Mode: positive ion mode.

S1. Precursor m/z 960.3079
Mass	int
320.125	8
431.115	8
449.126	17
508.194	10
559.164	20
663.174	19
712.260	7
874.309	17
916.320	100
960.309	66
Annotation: Likely formula C43H55NO22 ([M+Na]+, ion C43H55NNaO22+). Likely class: Organooxygen compounds. Confidence 0.89. Observed at 352 s.
Fragment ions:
  320.125: C18H19NNaO3+
  449.126: C16H26NaO13+
  508.194: C26H31NNaO8+
  663.174: C25H36NaO19+
  874.309: C40H53NNaO19+ (loss of C3H2O3)
  916.320: C42H55NNaO20+ (loss of CO2)
  960.309: C43H55NNaO22+ precursor

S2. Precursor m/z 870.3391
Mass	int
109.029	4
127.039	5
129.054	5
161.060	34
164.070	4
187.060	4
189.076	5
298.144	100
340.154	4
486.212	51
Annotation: Tentative composition C40H56NO20+. This ion alone may not settle the call. Confidence 0.68. Observed at 310 s.
Fragment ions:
  109.029: C6H5O2+
  127.039: C6H7O3+
  129.054: C6H9O3+
  161.060: C10H9O2+
  164.070: C9H10NO2+
  187.060: C8H11O5+
  189.076: C8H13O5+
  298.144: C18H20NO3+
  340.154: C20H22NO4+
  486.212: C26H32NO8+

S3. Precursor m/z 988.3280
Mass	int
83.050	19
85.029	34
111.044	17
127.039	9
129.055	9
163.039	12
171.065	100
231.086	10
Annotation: By mass alone: 129.055 C6H9O3+, 111.044 C6H7O2+, 85.029 C4H5O2+, 83.050 C5H7O+. Formula: undetermined. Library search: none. Observed at 321 s.

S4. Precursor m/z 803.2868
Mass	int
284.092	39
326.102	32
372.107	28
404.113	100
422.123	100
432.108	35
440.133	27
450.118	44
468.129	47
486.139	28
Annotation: Formula: undetermined. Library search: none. Observed at 308 s.

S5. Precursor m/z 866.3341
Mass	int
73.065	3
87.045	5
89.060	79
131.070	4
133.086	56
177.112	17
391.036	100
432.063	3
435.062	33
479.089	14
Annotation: By mass alone: 89.060 C4H9O2+, 87.045 C4H7O2+. Often a marker: 89.060 (polyethylene glycol unit); isomers are possible. Formula: undetermined. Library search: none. Observed at 464 s.

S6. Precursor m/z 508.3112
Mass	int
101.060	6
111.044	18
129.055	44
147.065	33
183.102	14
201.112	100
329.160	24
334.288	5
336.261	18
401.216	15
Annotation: Likely O=C(CCCCC(=O)OCCCCOC(=O)CCCCC(=O)OCCCCO)OCCCCO (C24H42O10, [M+NH4]+). Confidence 0.76. Observed at 401 s.
Fragment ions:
  101.060: C5H9O2+
  111.044: C6H7O2+
  129.055: C6H9O3+
  147.065: C6H11O4+
  183.102: C10H15O3+
  201.112: C10H17O4+ (*C(=O)CCCCC(=O)OCCCCO)
Structure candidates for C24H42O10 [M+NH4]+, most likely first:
  0.76 O=C(CCCCC(=O)OCCCCOC(=O)CCCCC(=O)OCCCCO)OCCCCO
  0.24 none of these

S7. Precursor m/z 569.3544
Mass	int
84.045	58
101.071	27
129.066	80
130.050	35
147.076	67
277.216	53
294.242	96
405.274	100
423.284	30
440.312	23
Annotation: Tentative composition C28H49N4O8+. Confidence 0.82. Observed at 365 s.
Fragment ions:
  84.045: C4H6NO+
  101.071: C4H9N2O+
  129.066: C5H9N2O2+
  130.050: C5H8NO3+
  147.076: C5H11N2O3+
  277.216: C18H29O2+
  294.242: C18H32NO2+
  405.274: C23H37N2O4+ (loss of C5H12N2O4)
  423.284: C23H39N2O5+ (loss of C5H10N2O3)
  440.312: C23H42N3O5+ (loss of C5H7NO3)

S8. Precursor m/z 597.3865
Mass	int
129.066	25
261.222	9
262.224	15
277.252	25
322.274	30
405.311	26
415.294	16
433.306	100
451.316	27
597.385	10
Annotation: By mass alone: 129.066 C5H9N2O2+. Ranked ion formulas (unconfirmed): C33H54N2NaO6+ (97% of fragment height). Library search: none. Observed at 395 s.

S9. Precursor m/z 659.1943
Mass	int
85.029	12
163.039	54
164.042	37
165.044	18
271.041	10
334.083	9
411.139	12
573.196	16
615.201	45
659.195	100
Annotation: Composition C30H36NaO15+; not identified further. A better scan would help confirm this. Observed at 298 s.

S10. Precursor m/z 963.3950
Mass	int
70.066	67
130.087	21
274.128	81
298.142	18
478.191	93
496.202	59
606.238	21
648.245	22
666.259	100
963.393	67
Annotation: By mass alone: 130.087 C6H12NO2+, 70.066 C4H8N+. Often a marker: 70.066 (proline immonium); isomers are possible. Formula: undetermined. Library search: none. Observed at 325 s.

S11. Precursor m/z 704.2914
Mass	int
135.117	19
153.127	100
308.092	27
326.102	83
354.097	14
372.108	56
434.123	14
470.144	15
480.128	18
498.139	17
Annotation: By mass alone: 135.117 C10H15+. Ranked ion formulas (unconfirmed): C35H46NO14+ (100% of fragment height). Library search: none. Observed at 327 s.

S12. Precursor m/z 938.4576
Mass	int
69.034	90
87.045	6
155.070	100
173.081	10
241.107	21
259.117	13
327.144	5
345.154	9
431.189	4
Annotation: By mass alone: 87.045 C4H7O2+, 69.034 C4H5O+. Formula: undetermined. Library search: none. Observed at 478 s.

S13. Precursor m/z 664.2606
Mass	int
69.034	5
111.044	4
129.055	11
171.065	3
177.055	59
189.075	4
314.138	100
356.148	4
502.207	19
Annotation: Tentative composition C32H42NO14+. Confidence 0.84. Observed at 316 s.
Fragment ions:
  69.034: C4H5O+
  129.055: C6H9O3+
  177.055: C10H9O3+
  189.075: C8H13O5+
  314.138: C18H20NO4+
  502.207: C26H32NO9+ (loss of C6H10O5)

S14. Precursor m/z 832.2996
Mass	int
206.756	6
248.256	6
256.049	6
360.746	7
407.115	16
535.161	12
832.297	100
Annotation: Composition C38H51NNaO18+; not identified further. This ion alone may not settle the call. Observed at 340 s.

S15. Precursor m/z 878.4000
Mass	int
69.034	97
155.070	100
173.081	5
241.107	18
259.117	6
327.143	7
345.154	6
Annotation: Likely formula C40H60O20 ([M+NH4]+, ion C40H64NO20+). Confidence 0.83. Observed at 482 s.
Fragment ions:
  69.034: C4H5O+
  155.070: C8H11O3+
  173.081: C8H13O4+
  241.107: C12H17O5+
  259.117: C12H19O6+
  327.143: C16H23O7+
  345.154: C16H25O8+
Structure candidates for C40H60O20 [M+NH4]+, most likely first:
  0.20 CC1CC(=O)OC(C)CC(=O)OC(C)CC(=O)OC(C)CC(=O)OC(C)CC(=O)OC(C)CC(=O)OC(C)CC(=O)OC(C)CC(=O)OC(C)CC(=O)OC(C)CC(=O)O1 (in silico)
  0.80 none of these

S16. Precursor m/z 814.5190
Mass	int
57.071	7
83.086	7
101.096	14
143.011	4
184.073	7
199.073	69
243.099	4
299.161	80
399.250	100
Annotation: By mass alone: 101.096 C6H13O+, 83.086 C6H11+, 57.071 C4H9+. Formula: undetermined. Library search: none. Observed at 493 s.

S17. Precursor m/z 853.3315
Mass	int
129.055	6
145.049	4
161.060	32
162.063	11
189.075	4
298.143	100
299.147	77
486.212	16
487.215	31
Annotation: Likely formula C40H53NO19 ([M+H]+, ion C40H54NO19+). Likely class: Organooxygen compounds. What was isolated is the M+1 isotope of that ion. Confidence 0.88. Observed at 330 s.

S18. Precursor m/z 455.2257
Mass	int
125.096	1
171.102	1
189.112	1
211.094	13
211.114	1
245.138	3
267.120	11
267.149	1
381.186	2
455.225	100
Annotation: Tentative composition C21H36NaO9+. Observed at 389 s.
Fragment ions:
  125.096: C8H13O+
  171.102: C9H15O3+
  189.112: C9H17O4+
  211.094: C9H16NaO4+
  245.138: C12H21O5+
  267.120: C12H20NaO5+ (loss of C9H16O4)
  455.225: C21H36NaO9+ precursor

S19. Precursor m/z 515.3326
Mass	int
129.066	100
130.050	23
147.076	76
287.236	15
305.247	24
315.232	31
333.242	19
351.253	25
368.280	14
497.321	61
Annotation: Likely formula C26H46N2O8 ([M+H]+, ion C26H47N2O8+). Confidence 0.88. Observed at 350 s.
Fragment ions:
  129.066: C5H9N2O2+
  130.050: C5H8NO3+
  147.076: C5H11N2O3+
  287.236: C20H31O+
  305.247: C20H33O2+
  333.242: C21H33O3+ (loss of C5H14N2O5)
  351.253: C21H35O4+ (loss of C5H12N2O4)
  368.280: C21H38NO4+ (loss of C5H9NO4)
  497.321: C26H45N2O7+ (loss of H2O)

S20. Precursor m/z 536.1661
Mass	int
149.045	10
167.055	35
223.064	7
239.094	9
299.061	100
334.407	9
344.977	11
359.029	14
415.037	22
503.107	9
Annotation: Likely siloxane background ion. Confidence 0.95. Observed at 524 s.

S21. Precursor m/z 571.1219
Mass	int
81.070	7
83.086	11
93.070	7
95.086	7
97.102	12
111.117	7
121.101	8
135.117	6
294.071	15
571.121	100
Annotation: By mass alone: 135.117 C10H15+, 121.101 C9H13+, 111.117 C8H15+, 97.102 C7H13+, 95.086 C7H11+, 93.070 C7H9+, 83.086 C6H11+, 81.070 C6H9+. Ranked ion formulas (unconfirmed): C29H24NaO11+ (96% of fragment height). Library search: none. Observed at 434 s.

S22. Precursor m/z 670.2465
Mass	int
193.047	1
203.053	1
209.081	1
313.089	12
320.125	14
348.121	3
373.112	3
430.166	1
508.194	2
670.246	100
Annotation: Tentative composition C32H41NNaO13+. Confidence 0.75. Observed at 341 s.
Fragment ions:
  193.047: C8H10NaO4+
  203.053: C6H12NaO6+
  209.081: C11H13O4+
  313.089: C12H18NaO8+
  320.125: C18H19NNaO3+
  348.121: C19H19NNaO4+
  508.194: C26H31NNaO8+ (loss of C6H10O5)
  670.246: C32H41NNaO13+ precursor
Structure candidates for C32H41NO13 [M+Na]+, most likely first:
  0.17 COc1cc2c(c(OC)c1OC)-c1ccc(OC)c(=O)cc1C(NC(=O)CCCCC(=O)OCC1OC(O)C(O)C(O)C1O)CC2
  0.13 COc1cc2c(c(OC)c1OC)-c1ccc(OC)c(=O)cc1C(NC(=O)CCCCC(=O)OC1C(O)C(O)OC(CO)C1O)CC2
  0.70 none of these

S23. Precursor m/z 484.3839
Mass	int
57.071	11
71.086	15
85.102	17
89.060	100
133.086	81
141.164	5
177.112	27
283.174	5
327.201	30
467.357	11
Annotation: [M+NH4]+ of C24H50O8; a weak lead is CCCCCCCCCCOCCOCCOCCOCCOCCOCCOCCO or something close to it. Likely class: Organooxygen compounds. Confidence 0.67. Observed at 493 s.
Fragment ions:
  57.071: C4H9+
  71.086: C5H11+
  85.102: C6H13+
  89.060: C4H9O2+
  133.086: C6H13O3+
  141.164: C10H21+
  177.112: C8H17O4+
  283.174: C12H27O7+
  327.201: C14H31O8+ (loss of C10H23N)
  467.357: C24H51O8+ (loss of NH3)
Structure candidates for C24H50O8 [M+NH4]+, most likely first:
  0.67 CCCCCCCCCCOCCOCCOCCOCCOCCOCCOCCO
  0.33 none of these

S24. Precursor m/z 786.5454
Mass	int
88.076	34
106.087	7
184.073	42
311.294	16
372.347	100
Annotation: By mass alone: 106.087 C4H12NO2+, 88.076 C4H10NO+. Formula: undetermined. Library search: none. Observed at 457 s.

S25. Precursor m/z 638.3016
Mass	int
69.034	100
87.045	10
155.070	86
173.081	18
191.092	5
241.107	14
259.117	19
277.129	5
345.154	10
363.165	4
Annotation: Likely CC(O)CC(=O)OC(C)CC(=O)OC(C)CC(=O)OC(C)CC(=O)OC(C)CC(=O)OC(C)CC(=O)OC(C)CC(=O)O (C28H44O15, [M+NH4]+). Confidence 0.78. Observed at 433 s.
Fragment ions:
  69.034: C4H5O+
  87.045: C4H7O2+
  155.070: C8H11O3+
  173.081: C8H13O4+
  191.092: C8H15O5+
  241.107: C12H17O5+
  259.117: C12H19O6+
  277.129: C12H21O7+
  345.154: C16H25O8+
Structure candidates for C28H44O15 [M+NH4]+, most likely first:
  0.78 CC(O)CC(=O)OC(C)CC(=O)OC(C)CC(=O)OC(C)CC(=O)OC(C)CC(=O)OC(C)CC(=O)OC(C)CC(=O)O
  0.22 none of these

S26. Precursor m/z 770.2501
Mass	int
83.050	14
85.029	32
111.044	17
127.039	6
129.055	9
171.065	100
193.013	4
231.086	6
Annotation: Likely formula C34H40O19 ([M+NH4]+, ion C34H44NO19+). Confidence 0.73. Observed at 327 s.
Fragment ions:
  83.050: C5H7O+
  85.029: C4H5O2+
  111.044: C6H7O2+
  127.039: C6H7O3+
  129.055: C6H9O3+
  171.065: C8H11O4+
  231.086: C10H15O6+

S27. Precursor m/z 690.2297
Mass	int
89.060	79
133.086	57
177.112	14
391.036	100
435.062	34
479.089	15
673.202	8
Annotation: By mass alone: 89.060 C4H9O2+. Often a marker: 89.060 (polyethylene glycol unit); isomers are possible. Formula: undetermined. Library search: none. Observed at 468 s.

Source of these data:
Organism: Teucrium scorodonia
Instrument: Orbitrap Fusion
Sample: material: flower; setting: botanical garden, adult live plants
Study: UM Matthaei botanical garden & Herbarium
Keywords: Plant peptides
Accession: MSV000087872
